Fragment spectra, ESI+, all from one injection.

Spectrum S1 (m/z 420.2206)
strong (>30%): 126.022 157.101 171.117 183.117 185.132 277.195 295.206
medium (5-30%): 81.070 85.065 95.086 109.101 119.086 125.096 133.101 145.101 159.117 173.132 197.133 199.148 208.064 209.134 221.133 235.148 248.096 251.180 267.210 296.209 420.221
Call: Candidate ion formulas, none certain: C23H34NO4S+ 0.83. The first would be C23H33NO4S as [M+H]+. Assuming C23H34NO4S+: main product ions: 295.206 C21H27O+, 185.132 C14H17+, 171.117 C13H15+, 126.022 C2H8NO3S+. Elutes at 247 s.

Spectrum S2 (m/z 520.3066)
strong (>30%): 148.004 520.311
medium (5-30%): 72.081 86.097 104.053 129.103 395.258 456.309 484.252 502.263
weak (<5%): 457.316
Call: Small ions: 86.097 C5H12N+, 72.081 C4H10N+. Often a marker: 86.097 (leucine or isoleucine immonium); isomers are possible. Elutes at 260 s.

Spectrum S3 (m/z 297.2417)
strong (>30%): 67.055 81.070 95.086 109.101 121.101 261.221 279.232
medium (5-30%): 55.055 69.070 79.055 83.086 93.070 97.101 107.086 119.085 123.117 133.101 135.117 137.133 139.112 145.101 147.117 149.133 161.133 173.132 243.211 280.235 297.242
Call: Mass differences fit H2O to 279.232, 2 H2O to 261.221, 3 H2O to 243.211. Peaks explained: 279.232 C18H31O2+, 261.221 C18H29O+, 109.101 C8H13+, 95.086 C7H11+, 81.070 C6H9+, 67.055 C5H7+. Tentatively the lipid FA 18:1;O2 (C18H34O4, [M+H-H2O]+). Elutes at 259 s.

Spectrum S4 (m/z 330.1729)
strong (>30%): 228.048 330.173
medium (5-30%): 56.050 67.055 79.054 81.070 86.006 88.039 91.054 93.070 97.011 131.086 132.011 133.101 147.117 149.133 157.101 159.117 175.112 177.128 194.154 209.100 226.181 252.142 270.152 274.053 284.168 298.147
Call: Mass differences fit CH4O to 298.147, CH2O2 to 284.168, C2H4O2 to 270.152. Fragment formulas: 133.101 C10H13+, 132.011 C4H6NO2S+. Tentative composition C16H28NO4S+. Elutes at 259 s.
Candidates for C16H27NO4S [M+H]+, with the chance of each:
COC(=O)CCCCCCC=CCCC1NC(C(=O)O)CS1 (in silico): 11%
something else: 89%

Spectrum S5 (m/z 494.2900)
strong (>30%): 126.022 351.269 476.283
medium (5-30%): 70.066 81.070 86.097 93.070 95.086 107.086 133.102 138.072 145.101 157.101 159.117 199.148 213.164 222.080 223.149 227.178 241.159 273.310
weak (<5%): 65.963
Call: Peaks explained: 476.283 C27H42NO4S+, 351.269 C25H35O+, 126.022 C2H8NO3S+, 86.097 C5H12N+. Ion C27H44NO5S+, likely [M+H-2H2O]+ of C27H47NO7S; structure open. Elutes at 265 s.
Candidates, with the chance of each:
CC(CCCC(=O)NCCS(=O)(=O)O)C1CCC2C3C(O)CC4CC(O)CCC4(C)C3CC(O)C12C as [M+H-2H2O]+ (in silico): 15%
CC(C1CC1C(=O)NCCS(=O)(=O)O)C1CCC2C3C(O)CC4CC(O)CCC4(C)C3CCC12C as [M+H-H2O]+: 13%
something else: 72%

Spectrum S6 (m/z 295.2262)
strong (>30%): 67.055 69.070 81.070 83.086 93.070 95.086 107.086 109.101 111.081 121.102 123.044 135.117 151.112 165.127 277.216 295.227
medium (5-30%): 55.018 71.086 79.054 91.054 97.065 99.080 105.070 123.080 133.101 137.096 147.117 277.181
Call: Mass differences fit H2O to 277.216. Fragment formulas: 277.216 C18H29O2+, 123.044 C7H7O2+. Ion C18H31O3+, likely [M+H]+ of C18H30O3; structure open. Likely class: Fatty Acyls. Elutes at 261 s.

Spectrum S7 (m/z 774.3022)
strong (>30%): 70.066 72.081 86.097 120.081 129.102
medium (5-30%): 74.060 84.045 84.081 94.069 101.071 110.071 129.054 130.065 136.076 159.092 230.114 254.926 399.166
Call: Small ions: 120.081 C8H10N+, 110.071 C5H8N3+, 101.071 C4H9N2O+, 86.097 C5H12N+, 84.081 C5H10N+, 84.045 C4H6NO+, 72.081 C4H10N+, 70.066 C4H8N+. Often a marker: 120.081 (phenylalanine immonium), 86.097 (leucine or isoleucine immonium), 84.081 (lysine or pipecolate immonium); isomers are possible. Elutes at 244 s.

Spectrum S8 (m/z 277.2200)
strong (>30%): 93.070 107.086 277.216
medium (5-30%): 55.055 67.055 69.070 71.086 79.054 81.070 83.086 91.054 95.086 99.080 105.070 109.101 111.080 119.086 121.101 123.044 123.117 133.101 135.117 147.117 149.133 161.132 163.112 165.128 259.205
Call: Small ions: 71.086 C5H11+, 69.070 C5H9+, 67.055 C5H7+, 55.055 C4H7+. Candidate ion formulas, none certain: C15H33O2S+ 0.11. Elutes at 263 s.

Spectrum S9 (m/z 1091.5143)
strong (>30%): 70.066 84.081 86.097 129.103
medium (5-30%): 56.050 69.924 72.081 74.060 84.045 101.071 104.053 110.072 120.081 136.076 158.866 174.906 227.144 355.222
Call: Small ions: 136.076 C8H10NO+, 120.081 C8H10N+, 86.097 C5H12N+, 84.081 C5H10N+, 84.045 C4H6NO+, 74.060 C3H8NO+, 72.081 C4H10N+, 70.066 C4H8N+. Often a marker: 86.097 (leucine or isoleucine immonium), 84.081 (lysine or pipecolate immonium), 84.045 (glutamate or glutamine fragment); isomers are possible. Elutes at 257 s.

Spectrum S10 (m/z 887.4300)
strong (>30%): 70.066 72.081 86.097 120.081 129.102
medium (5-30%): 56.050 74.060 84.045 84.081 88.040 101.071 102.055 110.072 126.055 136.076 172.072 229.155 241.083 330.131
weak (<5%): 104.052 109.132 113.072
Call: Tentative composition C38H63N8O16+. This scan alone may not settle the call. Elutes at 255 s.

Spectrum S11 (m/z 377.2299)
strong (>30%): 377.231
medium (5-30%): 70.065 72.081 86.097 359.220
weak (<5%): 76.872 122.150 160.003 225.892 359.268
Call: Mass differences fit H2O to 359.220. Small ions: 86.097 C5H12N+, 72.081 C4H10N+, 70.065 C4H8N+. Often a marker: 86.097 (leucine or isoleucine immonium), 70.065 (proline immonium); isomers are possible. Elutes at 263 s.

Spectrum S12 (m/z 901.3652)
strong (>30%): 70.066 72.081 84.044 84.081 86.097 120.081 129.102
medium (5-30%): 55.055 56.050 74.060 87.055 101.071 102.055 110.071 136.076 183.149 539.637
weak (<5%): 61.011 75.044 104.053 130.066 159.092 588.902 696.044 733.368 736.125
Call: Ion C48H54N4NaO12+, likely [M+Na]+ of C48H54N4O12; structure open. Another ion of the same compound would help confirm this. Elutes at 266 s.

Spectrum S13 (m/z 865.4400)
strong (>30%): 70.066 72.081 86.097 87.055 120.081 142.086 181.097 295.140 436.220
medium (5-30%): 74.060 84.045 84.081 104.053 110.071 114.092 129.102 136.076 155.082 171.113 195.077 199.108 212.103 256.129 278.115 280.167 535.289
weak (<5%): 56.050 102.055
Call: Small ions: 142.086 C7H12NO2+, 120.081 C8H10N+, 114.092 C6H12NO+, 87.055 C3H7N2O+, 86.097 C5H12N+, 84.081 C5H10N+, 72.081 C4H10N+, 70.066 C4H8N+. Often a marker: 120.081 (phenylalanine immonium), 86.097 (leucine or isoleucine immonium), 84.081 (lysine or pipecolate immonium); isomers are possible. Elutes at 253 s.

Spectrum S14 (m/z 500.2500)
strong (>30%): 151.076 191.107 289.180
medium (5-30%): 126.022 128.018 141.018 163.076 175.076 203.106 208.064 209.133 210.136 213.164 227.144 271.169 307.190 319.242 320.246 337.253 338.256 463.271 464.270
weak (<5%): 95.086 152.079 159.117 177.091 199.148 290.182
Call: Fragment formulas: 289.180 C18H25O3+, 191.107 C12H15O2+, 151.076 C9H11O2+, 141.018 C6H5O4+. Ion C24H38NO10+, likely [M+NH4]+ of C24H34O10; structure open. Elutes at 254 s.

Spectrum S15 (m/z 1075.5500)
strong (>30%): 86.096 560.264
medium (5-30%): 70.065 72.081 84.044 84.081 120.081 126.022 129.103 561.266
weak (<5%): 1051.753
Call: Small ions: 120.081 C8H10N+, 86.096 C5H12N+, 84.081 C5H10N+, 84.044 C4H6NO+, 72.081 C4H10N+, 70.065 C4H8N+. Often a marker: 86.096 (leucine or isoleucine immonium), 70.065 (proline immonium); isomers are possible. Elutes at 249 s.

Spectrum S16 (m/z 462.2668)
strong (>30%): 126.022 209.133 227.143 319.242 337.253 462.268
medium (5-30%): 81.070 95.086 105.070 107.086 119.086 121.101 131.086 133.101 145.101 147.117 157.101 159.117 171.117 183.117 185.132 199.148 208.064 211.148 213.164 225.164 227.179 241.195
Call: Fragments: 337.253 C24H33O+, 319.242 C24H31+, 227.143 C16H19O+, 209.133 C16H17+, 208.064 C7H14NO4S+, 126.022 C2H8NO3S+. Tentative composition C26H40NO4S+. Elutes at 249 s.

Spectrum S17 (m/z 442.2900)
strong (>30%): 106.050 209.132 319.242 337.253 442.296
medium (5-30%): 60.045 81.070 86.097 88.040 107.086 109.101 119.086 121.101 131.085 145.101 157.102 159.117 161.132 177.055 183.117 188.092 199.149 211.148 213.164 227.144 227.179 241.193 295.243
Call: Small ions: 159.117 C12H15+, 145.101 C11H13+, 131.085 C10H11+, 109.101 C8H13+, 106.050 C3H8NO3+, 88.040 C3H6NO2+, 86.097 C5H12N+, 60.045 C2H6NO+. Elutes at 259 s.

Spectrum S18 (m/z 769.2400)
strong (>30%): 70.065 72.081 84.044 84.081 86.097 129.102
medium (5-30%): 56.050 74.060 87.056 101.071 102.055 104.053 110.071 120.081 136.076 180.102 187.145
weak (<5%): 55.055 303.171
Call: Small ions: 136.076 C8H10NO+, 120.081 C8H10N+, 102.055 C4H8NO2+, 86.097 C5H12N+, 84.081 C5H10N+, 84.044 C4H6NO+, 72.081 C4H10N+, 70.065 C4H8N+. Often a marker: 136.076 (tyrosine immonium), 120.081 (phenylalanine immonium), 86.097 (leucine or isoleucine immonium); isomers are possible. Elutes at 266 s.

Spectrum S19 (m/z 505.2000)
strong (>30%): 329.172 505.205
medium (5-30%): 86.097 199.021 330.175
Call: Small ions: 86.097 C5H12N+. Candidate ion formulas, none certain: C25H33N2O7S+ 0.22. Elutes at 255 s.

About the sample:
Sample origin: Mus musculus
Instrument: Q Exactive
Study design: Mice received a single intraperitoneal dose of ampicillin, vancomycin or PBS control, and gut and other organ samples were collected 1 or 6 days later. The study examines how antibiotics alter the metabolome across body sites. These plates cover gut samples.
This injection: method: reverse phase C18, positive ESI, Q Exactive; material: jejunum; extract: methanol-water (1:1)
Data set: ABX 3D Mouse Plates 1-16
